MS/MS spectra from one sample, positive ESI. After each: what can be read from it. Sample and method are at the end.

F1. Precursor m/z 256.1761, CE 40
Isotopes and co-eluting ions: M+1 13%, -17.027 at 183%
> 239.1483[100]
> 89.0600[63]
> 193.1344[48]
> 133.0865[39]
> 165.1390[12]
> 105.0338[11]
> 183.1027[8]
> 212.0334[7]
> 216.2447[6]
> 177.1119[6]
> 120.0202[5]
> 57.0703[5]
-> Best ion formula, uncertain: C10H26NO6+. The call may need more than this one scan. Retention 1540 s.

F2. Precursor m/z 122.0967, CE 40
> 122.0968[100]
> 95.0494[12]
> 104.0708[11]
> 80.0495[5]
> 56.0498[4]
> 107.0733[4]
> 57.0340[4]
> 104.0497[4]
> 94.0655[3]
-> Likely formula C8H11N ([M+H]+, ion C8H12N+). The spectrum may be mixed. Retention 1540 s.

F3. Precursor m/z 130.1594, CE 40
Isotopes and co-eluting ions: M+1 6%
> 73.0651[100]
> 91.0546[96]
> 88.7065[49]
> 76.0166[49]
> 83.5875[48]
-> The ion is C8H20N+. Some main peaks are unassigned, so the spectrum may be mixed. Retention 1541 s.

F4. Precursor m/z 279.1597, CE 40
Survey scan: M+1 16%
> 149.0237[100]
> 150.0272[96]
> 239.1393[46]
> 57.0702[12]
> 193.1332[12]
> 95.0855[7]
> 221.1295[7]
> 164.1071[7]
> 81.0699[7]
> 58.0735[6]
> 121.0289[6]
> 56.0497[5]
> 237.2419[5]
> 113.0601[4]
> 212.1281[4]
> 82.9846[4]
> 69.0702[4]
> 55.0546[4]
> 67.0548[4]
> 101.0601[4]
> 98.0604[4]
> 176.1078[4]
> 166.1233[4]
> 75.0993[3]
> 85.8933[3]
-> Likely formula C16H22O4 ([M+H]+, ion C16H23O4+). Some main peaks are unassigned, so the spectrum may be mixed. Retention 1541 s.

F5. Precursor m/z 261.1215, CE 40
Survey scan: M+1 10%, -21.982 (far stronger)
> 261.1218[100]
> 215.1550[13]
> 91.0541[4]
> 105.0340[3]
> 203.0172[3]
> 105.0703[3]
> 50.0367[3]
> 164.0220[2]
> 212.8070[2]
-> Best ion formula, uncertain: C12H18N2NaO3+. Retention 1541 s.

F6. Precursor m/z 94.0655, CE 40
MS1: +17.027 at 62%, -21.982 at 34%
> 94.0654[100] [precursor]
> 53.0389[2] [C4H5+ (loss of C2H3N)]
> 61.3172[2]
-> The ion is C6H8N+. Possibly formed in the source. Retention 1542 s.

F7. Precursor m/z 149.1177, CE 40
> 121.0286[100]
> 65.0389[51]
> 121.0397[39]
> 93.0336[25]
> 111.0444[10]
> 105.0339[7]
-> Best ion formula, uncertain: C7H17O3+. The spectrum may be mixed. Retention 1544 s.

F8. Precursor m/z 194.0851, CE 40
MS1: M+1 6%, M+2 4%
> 89.0600[100] [C4H9O2+]
> 133.0863[28] [C6H13O3+ (loss of CH3NS)]
> 72.0810[8] [C4H10N+]
> 73.0843[8]
> 107.0707[5] [C4H11O3+ (loss of C3H5NS)]
> 151.0968[5]
> 148.0844[3]
> 149.0238[3]
> 177.1134[3]
> 124.0156[3]
> 123.0114[2]
> 163.0759[2]
-> Best ion formula, uncertain: C7H16NO3S+. Retention 1544 s.

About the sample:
Acquired on: Thermo Q Exactive HF-X Orbitrap
Sample: run type: pooled QC; method: positive ion data-dependent MS/MS; material: Blood (serum); chromatography: HILIC; SeQuant ZIC- pHILIC (150 x 2.1mm,5um)
Project: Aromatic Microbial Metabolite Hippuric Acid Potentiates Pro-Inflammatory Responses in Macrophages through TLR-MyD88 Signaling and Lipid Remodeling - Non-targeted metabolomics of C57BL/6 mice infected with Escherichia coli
